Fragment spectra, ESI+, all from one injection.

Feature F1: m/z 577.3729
383.3308 100
141.0160 64 C6H5O4+
401.3403 46 C27H45O2+ (loss of C6H8O6)
257.1891 45 C18H25O+
384.3323 44
109.0634 27 C7H9O+
402.3441 23
365.3182 20 C27H41+
271.2050 18 C19H27O+
97.0639 18 C6H9O+
159.0260 15 C6H7O5+
203.1411 15 C14H19O+
161.1319 12 C12H17+
253.1939 11 C19H25+
299.2358 9 C21H31O+
142.0198 8
385.3351 8
213.1638 8
399.3314 7
199.1472 7 C15H19+
133.0996 7 C10H13+
123.0418 7 C7H7O2+
387.2899 7
147.0419 7 C9H7O2+
81.0680 6 C6H9+
258.1952 6
145.0995 6 C11H13+
313.2500 6 C22H33O+
187.1474 6 C14H19+
161.0936 6 C11H13O+
229.1543 6
239.1784 6 C18H23+
163.1102 6 C11H15O+
201.1640 6
123.1149 5 C9H15+
173.1302 5 C13H17+
Identity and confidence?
Ion formula probably C33H53O8+. Retention 6.3 min.

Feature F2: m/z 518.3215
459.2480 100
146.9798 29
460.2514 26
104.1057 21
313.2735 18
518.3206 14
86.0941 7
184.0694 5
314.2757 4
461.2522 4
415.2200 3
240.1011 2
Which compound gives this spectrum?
Composition C24H50NNaO7P+; not identified further. Retention 6.5 min.

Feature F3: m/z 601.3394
341.3030 100 C21H41O3+
342.3072 27
155.0076 27 C3H8O5P+
425.3386 17 C22H50O5P+ (loss of C5H4O7)
426.3447 10
199.0217 9 C8H7O6+
165.0888 8 C10H13O2+
261.0369 6 C13H9O6+
267.2665 6 C18H35O+
128.9521 5
343.3083 5
123.1132 5
98.9837 5 H4O4P+
95.0839 4
200.9482 4
Best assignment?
Likely the lipid LPI 18:0 (C27H53O12P, [M+H]+). Retention 6.9 min.

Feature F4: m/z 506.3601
104.1057 100 C5H14NO+
184.0712 88 C5H15NO4P+
506.3594 69 precursor
124.9987 30 C2H6O4P+
341.3026 24 C21H41O3+ (loss of C5H12NO3P)
86.0949 23 C5H12N+
240.0979 21
181.0246 13 C5H10O5P+
241.1009 10
166.0615 10 C5H13NO3P+
342.3102 10 C24H40N+ (loss of C2H13O6P)
185.0753 9
120.9650 8
164.0051 7
Identity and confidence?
Tentatively the lipid LPC O-18:2 (C26H52NO6P, [M+H]+). Retention 6.9 min.

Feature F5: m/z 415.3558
151.0737 100 C9H11O2+
191.1053 19 C12H15O2+
152.0758 15
177.0904 11 C11H13O2+
205.1202 10 C13H17O2+
119.0835 5 C9H11+
163.1110 4
105.0671 3
123.0792 3
What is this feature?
Likely formula C28H46O2 ([M+H]+, ion C28H47O2+). Likely class: Prenol lipids. Retention 7.1 min.
Possible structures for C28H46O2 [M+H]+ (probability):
CC(C)=CCCC(C)CCCC(C)CCCC1(C)CCc2cc(O)c(C)c(C)c2O1 (24%)
CC(C)=CCCC(C)CCCC(C)CCCC1(C)CCc2c(C)c(O)cc(C)c2O1 (13%)
none of these (63%)

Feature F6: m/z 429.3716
165.0891 100 C10H13O2+
311.2932 17 C20H39O2+ (loss of C9H10)
166.0928 13
137.0955 5 C9H13O+
205.1198 4
163.0736 3
312.2949 3
Best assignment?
Likely formula C29H48O2 ([M+H]+, ion C29H49O2+). Likely class: Prenol lipids. Retention 7.2 min.
Possible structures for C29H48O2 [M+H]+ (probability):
Cc1c(C)c2c(c(C)c1O)CCC(C)(C=CCC(C)CCCC(C)CCCC(C)C)O2 (19%)
Cc1c(C)c2c(c(C)c1O)CCC(C)(CCCC(C)CCCC(C)CCC1CC1C)O2 (5%)
C=C(C)C(CCC(C)CCCC(C)C)CCC1(C)CCc2c(C)c(O)c(C)c(C)c2O1 (4%)
CCCCCCCCCCCCCC=CCC1(C)CCc2c(C)c(O)c(C)c(C)c2O1 (3%)
none of these (69%)

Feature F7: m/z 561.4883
561.4879 100 precursor
543.4769 16
405.3705 16 C27H49O2+ (loss of C9H16O2)
81.0679 11 C6H9+
293.2480 10
279.2332 10
307.2596 10 C20H35O2+
95.0832 10 C7H11+
109.0984 9
419.3885 8
123.1137 7
449.3620 7 C28H49O4+ (loss of C8H16)
321.2784 7 C21H37O2+
463.3785 6
151.1461 6 C11H19+
544.4763 6
335.2952 5
137.1297 5 C10H17+
391.3534 5 C26H47O2+ (loss of C10H18O2)
145.0982 5
477.3925 5 C30H53O4+ (loss of C6H12)
121.0986 5 C9H13+
431.3523 4
135.1146 4 C10H15+
392.3599 4
559.5200 4
119.0828 4
249.2566 4 C18H33+
525.4603 4 C36H61O2+ (loss of 2 H2O)
83.0835 4 C6H11+
406.3724 4
165.1625 4 C12H21+
111.1162 4 C8H15+
133.1002 4 C10H13+
420.3893 3
305.2495 3
Best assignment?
Ion formula probably C36H65O4+. Likely class: Fatty Acyls. Retention 8.0 min.

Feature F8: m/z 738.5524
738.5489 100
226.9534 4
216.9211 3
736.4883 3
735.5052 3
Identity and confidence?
Ion formula probably C40H77NNaO9+. This scan alone may not settle the call. Retention 9.5 min.

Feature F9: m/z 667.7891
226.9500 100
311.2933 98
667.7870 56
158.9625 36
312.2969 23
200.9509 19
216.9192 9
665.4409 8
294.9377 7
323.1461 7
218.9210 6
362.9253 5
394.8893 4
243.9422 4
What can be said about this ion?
Likely inorganic or metal-containing ion. Retention 10.5 min.

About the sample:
Species: Mus musculus
MS platform: maXis
Material: feces
Method: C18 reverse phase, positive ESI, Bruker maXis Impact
Time: day 11
Sex: male
Treatment: Salmonella infection
Health: unhealthy (Salmonella infected)
Extract: 50% methanol
Title: SEED - Mouse Fecal Samples
Tags: mouse, fecal, CMI, SEED
